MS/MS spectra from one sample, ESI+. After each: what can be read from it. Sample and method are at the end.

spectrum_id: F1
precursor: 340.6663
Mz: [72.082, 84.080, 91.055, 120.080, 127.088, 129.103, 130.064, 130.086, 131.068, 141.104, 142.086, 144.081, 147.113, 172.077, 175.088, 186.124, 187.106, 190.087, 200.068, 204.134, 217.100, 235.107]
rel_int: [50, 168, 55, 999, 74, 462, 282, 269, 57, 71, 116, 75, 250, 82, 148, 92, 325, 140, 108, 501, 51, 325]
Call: Fragments with one fitting formula: 120.080 C8H10N+, 84.080 C5H10N+. Retention time: 2.9 min.

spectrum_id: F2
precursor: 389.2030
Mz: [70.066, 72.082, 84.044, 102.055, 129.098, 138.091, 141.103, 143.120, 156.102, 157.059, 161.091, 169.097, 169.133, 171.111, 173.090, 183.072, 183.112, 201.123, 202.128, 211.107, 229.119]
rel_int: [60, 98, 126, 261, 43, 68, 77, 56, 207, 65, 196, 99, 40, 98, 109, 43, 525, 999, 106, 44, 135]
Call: Ion C16H29N4O7+, likely [M+H]+ of C16H28N4O7; structure open. Likely class: Polypeptides. (p = 0.85). Retention time: 0.5 min.
Fragment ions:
70.066 C4H8N+
84.044 C4H6NO+
102.055 C4H8NO2+
138.091 C8H12NO+
141.103 C7H13N2O+
156.102 C8H14NO2+
169.097 C8H13N2O2+
169.133 C9H17N2O+
183.112 C9H15N2O2+
201.123 C9H17N2O3+
211.107 C10H15N2O3+
229.119 C10H17N2O4+
Chance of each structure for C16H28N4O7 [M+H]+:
CC(NC(=O)C(C)NC(=O)C(NC(=O)C(N)CCC(=O)O)C(C)C)C(=O)O (in silico), p=0.17
other, p=0.83

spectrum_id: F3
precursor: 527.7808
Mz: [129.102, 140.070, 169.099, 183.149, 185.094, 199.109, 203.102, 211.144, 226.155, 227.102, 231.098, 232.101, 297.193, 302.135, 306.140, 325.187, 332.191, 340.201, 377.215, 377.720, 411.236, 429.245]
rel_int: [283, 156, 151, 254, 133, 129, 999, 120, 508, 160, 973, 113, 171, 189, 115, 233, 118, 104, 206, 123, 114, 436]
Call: Fragments with one fitting formula: 129.102 C6H13N2O+. Retention time: 2.9 min.

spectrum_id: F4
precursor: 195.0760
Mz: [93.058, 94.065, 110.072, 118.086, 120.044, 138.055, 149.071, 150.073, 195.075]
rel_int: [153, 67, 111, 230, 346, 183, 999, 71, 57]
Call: Ion C9H11N2O3+, likely [M+H]+ of C9H10N2O3; structure open. (p = 0.87). Retention time: 0.3 min.
Fragment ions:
93.058 C6H7N+•
94.065 C6H8N+
120.044 C7H6NO+
138.055 C7H8NO2+
149.071 C8H9N2O+
195.075 C9H11N2O3+ precursor
Chance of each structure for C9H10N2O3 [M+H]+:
2-[(6-methylpyridine-3-carbonyl)amino]acetic acid, Cc1ccc(C(=O)NCC(=O)O)cn1 (in silico), p=0.07
2-[(2-methylpyridine-3-carbonyl)amino]acetic acid, Cc1ncccc1C(=O)NCC(=O)O (in silico), p=0.03
other, p=0.90

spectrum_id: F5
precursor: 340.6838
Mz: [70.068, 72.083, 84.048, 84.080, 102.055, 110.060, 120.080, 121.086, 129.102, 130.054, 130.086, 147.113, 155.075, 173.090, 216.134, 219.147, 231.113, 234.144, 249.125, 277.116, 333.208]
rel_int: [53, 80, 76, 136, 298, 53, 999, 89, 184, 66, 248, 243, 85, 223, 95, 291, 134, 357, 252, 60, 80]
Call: Fragments with one fitting formula: 120.080 C8H10N+, 102.055 C4H8NO2+, 84.080 C5H10N+. Retention time: 1.4 min.

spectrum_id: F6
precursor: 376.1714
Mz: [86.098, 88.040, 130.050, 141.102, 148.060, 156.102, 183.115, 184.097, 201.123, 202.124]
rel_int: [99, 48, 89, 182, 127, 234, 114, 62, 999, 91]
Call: Ion C15H26N3O8+, likely [M+H]+ of C15H25N3O8; structure open. Likely class: Polypeptides. (p = 0.98). Retention time: 0.6 min.
Fragment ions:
130.050 C5H8NO3+
141.102 C7H13N2O+
148.060 C5H10NO4+
156.102 C8H14NO2+
184.097 C9H14NO3+
201.123 C9H17N2O3+
Chance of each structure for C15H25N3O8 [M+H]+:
Asp-Ile-Glu, CCC(C)C(NC(=O)C(N)CC(=O)O)C(=O)NC(CCC(=O)O)C(=O)O, p=0.15
Asp-Leu-Glu, CC(C)CC(NC(=O)C(N)CC(=O)O)C(=O)NC(CCC(=O)O)C(=O)O, p=0.04
other, p=0.81

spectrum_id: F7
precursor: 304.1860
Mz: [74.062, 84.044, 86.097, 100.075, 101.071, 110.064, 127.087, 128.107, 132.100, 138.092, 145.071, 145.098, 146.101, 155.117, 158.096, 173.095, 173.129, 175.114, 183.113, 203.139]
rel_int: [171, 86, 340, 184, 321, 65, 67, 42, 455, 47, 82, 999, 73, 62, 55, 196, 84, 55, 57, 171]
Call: Ion C13H26N3O5+, likely [M+H]+ of C13H25N3O5; structure open. (p = 0.88). Retention time: 1.1 min.
Fragment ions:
84.044 C4H6NO+
86.097 C5H12N+
101.071 C4H9N2O+
127.087 C6H11N2O+
128.107 C7H14NO+
138.092 C8H12NO+
145.098 C6H13N2O2+
155.117 C8H15N2O+
158.096 C11H12N+
173.095 C10H11N3+•
173.129 C8H17N2O2+
183.113 C9H15N2O2+
203.139 C9H19N2O3+
Chance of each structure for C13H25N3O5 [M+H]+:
Thr-Ala-Leu, CC(C)CC(NC(=O)C(C)NC(=O)C(N)C(C)O)C(=O)O, p=0.10
Thr-Ala-Ile, CCC(C)C(NC(=O)C(C)NC(=O)C(N)C(C)O)C(=O)O, p=0.10
other, p=0.80

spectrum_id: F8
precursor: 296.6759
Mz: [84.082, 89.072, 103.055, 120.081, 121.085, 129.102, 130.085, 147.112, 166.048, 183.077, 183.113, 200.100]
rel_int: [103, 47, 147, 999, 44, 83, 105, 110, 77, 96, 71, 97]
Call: Not annotated. Retention time: 1.0 min.

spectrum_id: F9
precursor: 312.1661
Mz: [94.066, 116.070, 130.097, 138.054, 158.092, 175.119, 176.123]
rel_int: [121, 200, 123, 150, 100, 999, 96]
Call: Fragments with one fitting formula: 158.092 C6H12N3O2+, 130.097 C5H12N3O+, 116.070 C5H10NO2+. Formula candidates: C13H22N5O4+, score 0.21. Retention time: 0.3 min.

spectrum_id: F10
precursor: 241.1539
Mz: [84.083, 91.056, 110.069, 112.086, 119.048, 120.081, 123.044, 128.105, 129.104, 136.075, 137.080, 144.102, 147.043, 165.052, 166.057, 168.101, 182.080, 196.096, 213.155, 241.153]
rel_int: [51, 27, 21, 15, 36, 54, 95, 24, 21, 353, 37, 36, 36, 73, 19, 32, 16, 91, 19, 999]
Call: The ion is C12H21N2O3+. A better scan would help confirm this. (p = 0.93). Retention time: 0.4 min.
Fragment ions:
120.081 C8H10N+
123.044 C7H7O2+
136.075 C8H10NO+
144.102 C7H14NO2+
168.101 C9H14NO2+
196.096 C10H14NO3+
241.153 C12H21N2O3+ precursor

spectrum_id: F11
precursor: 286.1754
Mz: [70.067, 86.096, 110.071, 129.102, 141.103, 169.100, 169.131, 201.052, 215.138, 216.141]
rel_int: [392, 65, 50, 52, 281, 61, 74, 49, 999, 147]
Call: [M+H]+ of C13H23N3O4; a weak lead is Ala-Pro-Val, CC(N)C(=O)N1CCCC1C(=O)NC(C(=O)O)C(C)C or something close to it. (p = 0.63). Retention time: 0.6 min.
Fragment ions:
86.096 C5H12N+
110.071 C5H8N3+
129.102 C6H13N2O+
141.103 C7H13N2O+
215.138 C10H19N2O3+
Chance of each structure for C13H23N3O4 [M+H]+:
Ala-Pro-Val, CC(N)C(=O)N1CCCC1C(=O)NC(C(=O)O)C(C)C, p=0.63
other, p=0.37

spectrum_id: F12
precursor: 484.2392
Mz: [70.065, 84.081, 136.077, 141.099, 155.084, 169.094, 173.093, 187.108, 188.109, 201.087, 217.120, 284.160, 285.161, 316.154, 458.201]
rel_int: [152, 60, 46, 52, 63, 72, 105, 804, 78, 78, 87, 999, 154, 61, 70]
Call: Fragments with one fitting formula: 84.081 C5H10N+, 70.065 C4H8N+. Retention time: 0.6 min.

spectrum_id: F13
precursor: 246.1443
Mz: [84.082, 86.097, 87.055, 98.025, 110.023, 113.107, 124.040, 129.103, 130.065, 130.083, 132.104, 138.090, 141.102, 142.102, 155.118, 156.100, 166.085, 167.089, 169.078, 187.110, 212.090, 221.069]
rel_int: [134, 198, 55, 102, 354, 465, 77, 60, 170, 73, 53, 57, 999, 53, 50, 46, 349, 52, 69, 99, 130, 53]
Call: Fragments with one fitting formula: 155.118 C8H15N2O+, 129.103 C6H13N2O+, 113.107 C6H13N2+, 110.023 C5H4NO2+, 87.055 C3H7N2O+. Formula candidates: C10H20N3O4+, score 0.08. Retention time: 0.6 min.

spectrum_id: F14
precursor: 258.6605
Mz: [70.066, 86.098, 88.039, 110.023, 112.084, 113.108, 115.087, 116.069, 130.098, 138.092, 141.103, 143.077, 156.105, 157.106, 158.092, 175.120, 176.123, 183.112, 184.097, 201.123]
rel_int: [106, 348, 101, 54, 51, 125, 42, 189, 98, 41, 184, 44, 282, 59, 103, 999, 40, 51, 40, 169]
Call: No annotation. Retention time: 2.9 min.

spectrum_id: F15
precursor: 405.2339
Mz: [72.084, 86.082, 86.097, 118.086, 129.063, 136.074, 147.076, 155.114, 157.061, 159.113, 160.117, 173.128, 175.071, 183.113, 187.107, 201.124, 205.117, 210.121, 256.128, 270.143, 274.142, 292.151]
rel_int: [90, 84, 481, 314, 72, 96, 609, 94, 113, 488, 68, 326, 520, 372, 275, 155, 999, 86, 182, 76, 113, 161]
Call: Fragments with one fitting formula: 159.113 C7H15N2O2+, 157.061 C6H9N2O3+, 147.076 C5H11N2O3+, 118.086 C5H12NO2+, 86.097 C5H12N+. Retention time: 1.3 min.

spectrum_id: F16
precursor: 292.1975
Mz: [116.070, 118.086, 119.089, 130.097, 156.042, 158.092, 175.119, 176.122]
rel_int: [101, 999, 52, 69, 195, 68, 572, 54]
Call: Fragments with one fitting formula: 158.092 C6H12N3O2+, 130.097 C5H12N3O+, 118.086 C5H12NO2+, 116.070 C5H10NO2+. Formula candidates: C11H26N5O4+, score 0.25. Retention time: 0.2 min.

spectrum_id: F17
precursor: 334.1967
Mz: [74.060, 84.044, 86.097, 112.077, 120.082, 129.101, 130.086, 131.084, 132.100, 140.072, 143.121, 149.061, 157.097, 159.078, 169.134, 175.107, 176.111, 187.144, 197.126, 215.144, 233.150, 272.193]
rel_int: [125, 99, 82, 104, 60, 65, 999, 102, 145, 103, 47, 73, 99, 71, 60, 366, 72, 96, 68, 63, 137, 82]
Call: Fragments with one fitting formula: 130.086 C6H12NO2+, 86.097 C5H12N+, 84.044 C4H6NO+, 74.060 C3H8NO+. Retention time: 1.2 min.

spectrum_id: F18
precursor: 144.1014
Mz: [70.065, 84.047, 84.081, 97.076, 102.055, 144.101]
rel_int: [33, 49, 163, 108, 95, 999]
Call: Ion formula probably C7H14NO2+. (p = 0.64). Retention time: 0.3 min.
Fragment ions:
70.065 C4H8N+
84.081 C5H10N+
102.055 C4H8NO2+
144.101 C7H14NO2+ precursor

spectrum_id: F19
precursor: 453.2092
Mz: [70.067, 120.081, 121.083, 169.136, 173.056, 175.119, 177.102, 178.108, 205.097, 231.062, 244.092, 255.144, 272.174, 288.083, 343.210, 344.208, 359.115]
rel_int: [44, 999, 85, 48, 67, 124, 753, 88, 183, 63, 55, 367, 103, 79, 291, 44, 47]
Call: Fragments with one fitting formula: 120.081 C8H10N+. Retention time: 2.8 min.

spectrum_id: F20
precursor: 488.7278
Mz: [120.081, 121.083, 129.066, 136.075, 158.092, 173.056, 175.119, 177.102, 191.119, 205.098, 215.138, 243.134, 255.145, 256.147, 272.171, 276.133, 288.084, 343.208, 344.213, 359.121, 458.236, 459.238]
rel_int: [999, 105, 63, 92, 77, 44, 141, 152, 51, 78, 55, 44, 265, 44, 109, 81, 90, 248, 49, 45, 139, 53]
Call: Fragments with one fitting formula: 158.092 C6H12N3O2+, 129.066 C5H9N2O2+, 120.081 C8H10N+. Retention time: 3.0 min.

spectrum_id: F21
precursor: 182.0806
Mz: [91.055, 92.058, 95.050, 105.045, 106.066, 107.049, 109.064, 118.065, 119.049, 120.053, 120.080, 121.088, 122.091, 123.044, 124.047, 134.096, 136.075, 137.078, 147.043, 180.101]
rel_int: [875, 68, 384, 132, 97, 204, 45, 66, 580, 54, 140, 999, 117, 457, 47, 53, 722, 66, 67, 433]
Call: Likely Tyrosine, NC(Cc1ccc(O)cc1)C(=O)O (C9H11NO3, [M+H]+). (p = 0.82). Retention time: 0.3 min.
Fragment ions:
91.055 C7H7+ benzyl/tropylium
95.050 C6H7O+ from *c1ccc(O)cc1
106.066 C7H8N+
107.049 C7H7O+ hydroxybenzyl
109.064 C7H9O+ from *Cc1ccc(O)cc1
118.065 C8H8N+
119.049 C8H7O+
120.080 C8H10N+ phenylalanine immonium
121.088 C8H11N+•
123.044 C7H7O2+
136.075 C8H10NO+ tyrosine immonium
147.043 C9H7O2+
Chance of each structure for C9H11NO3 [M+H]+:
Tyrosine, NC(Cc1ccc(O)cc1)C(=O)O, p=0.82
other, p=0.18

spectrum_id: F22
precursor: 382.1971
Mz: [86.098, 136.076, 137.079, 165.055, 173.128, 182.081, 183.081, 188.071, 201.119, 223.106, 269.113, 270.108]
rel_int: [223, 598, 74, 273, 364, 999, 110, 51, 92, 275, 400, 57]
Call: Ion C18H28N3O6+, likely [M+H]+ of C18H27N3O6; structure open. Likely class: Polypeptides. (p = 0.99). Retention time: 2.9 min.
Fragment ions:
136.076 C8H10NO+
165.055 C9H9O3+
173.128 C8H17N2O2+
182.081 C9H12NO3+
183.081 C13H11O+
188.071 C11H10NO2+
269.113 C12H17N2O5+
270.108 C11H16N3O5+
Chance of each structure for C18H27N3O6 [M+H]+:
Leu-Ser-Tyr, CC(C)CC(N)C(=O)NC(CO)C(=O)NC(Cc1ccc(O)cc1)C(=O)O, p=0.14
Ile-Ser-Tyr, CCC(C)C(N)C(=O)NC(CO)C(=O)NC(Cc1ccc(O)cc1)C(=O)O, p=0.08
other, p=0.78

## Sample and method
Source given for the study: food metagenome
Instrument: maXis
Material: langostino
Method: dilution 5x
Study: GFOP - subsets - Qemistree
Keywords: food, global foodomics
